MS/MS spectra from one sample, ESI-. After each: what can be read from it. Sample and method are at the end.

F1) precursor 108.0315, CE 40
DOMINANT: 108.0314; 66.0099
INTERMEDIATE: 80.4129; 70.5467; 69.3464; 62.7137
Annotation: Tentative composition C3H2N5-. May be an in-source fragment. It comes off at 5.7 min.

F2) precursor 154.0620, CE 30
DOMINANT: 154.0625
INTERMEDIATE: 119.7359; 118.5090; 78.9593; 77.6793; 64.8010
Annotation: The ion is C6H8N3O2-. This scan alone may not settle the call. Some main peaks are unassigned, so the spectrum may be mixed. It comes off at 5.7 min.

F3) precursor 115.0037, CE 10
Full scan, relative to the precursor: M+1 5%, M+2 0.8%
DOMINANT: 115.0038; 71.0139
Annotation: Ion C4H3O4-, likely [M-H]- of C4H4O4; structure open. This scan alone may not settle the call. It comes off at 5.7 min.
Assigned peaks: 71.0139 C3H3O2- (loss of CO2); 115.0038 C4H3O4- (precursor)
Candidates for C4H4O4 [M-H]-, with the chance of each: Fumaric acid, O=C(O)C=CC(=O)O: 28%; cyclobuta-1,3-diene-1,2,3,4-tetrol, OC1=C(O)C(O)=C1O: 4%; dioxane-3,6-dione, O=C1CCC(=O)OO1: 3%; 3-hydroxyoxolane-2,5-dione, O=C1CC(O)C(=O)O1: 3%; something else: 62%

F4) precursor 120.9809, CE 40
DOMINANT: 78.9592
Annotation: Tentative composition CH2N2O3P-. The spectrum may be mixed. It comes off at 5.7 min.
Assigned peaks: 78.9592 O3P- (loss of CH2N2)

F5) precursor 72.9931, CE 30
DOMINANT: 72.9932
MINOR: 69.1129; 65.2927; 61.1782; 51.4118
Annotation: The ion is C2HO3-. This ion alone may not settle the call. It comes off at 5.7 min.

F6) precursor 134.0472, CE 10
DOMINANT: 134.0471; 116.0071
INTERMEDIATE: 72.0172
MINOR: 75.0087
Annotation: Tentative composition C5H4N5-. The spectrum may be mixed. It comes off at 5.7 min.

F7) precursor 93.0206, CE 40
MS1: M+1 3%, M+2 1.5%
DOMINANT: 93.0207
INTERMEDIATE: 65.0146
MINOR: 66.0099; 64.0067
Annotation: Ion C3HN4-, likely [M-H]- of C3H2N4; structure open. It comes off at 5.7 min.

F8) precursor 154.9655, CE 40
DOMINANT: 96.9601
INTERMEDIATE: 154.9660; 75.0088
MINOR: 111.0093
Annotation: [M-H]- of C2H4O6S, probably 2-(sulfooxy)acetic acid, O=C(O)COS(=O)(=O)O. Class: Organic sulfuric acids and derivatives. It comes off at 5.7 min.
Assigned peaks: 75.0088 C2H3O3- (loss of SO3); 96.9601 HO4S- hydrogen sulfate; 154.9660 C2H3O6S- (precursor)
Candidates for C2H4O6S [M-H]-, with the chance of each: 2-(sulfooxy)acetic acid, O=C(O)COS(=O)(=O)O: 78%; something else: 22%

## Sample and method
Acquired on: Thermo Orbitrap Exploris 120
Preparation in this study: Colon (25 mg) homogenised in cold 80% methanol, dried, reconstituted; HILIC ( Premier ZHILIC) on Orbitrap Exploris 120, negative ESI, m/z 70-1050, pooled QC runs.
Run type: pooled QC
This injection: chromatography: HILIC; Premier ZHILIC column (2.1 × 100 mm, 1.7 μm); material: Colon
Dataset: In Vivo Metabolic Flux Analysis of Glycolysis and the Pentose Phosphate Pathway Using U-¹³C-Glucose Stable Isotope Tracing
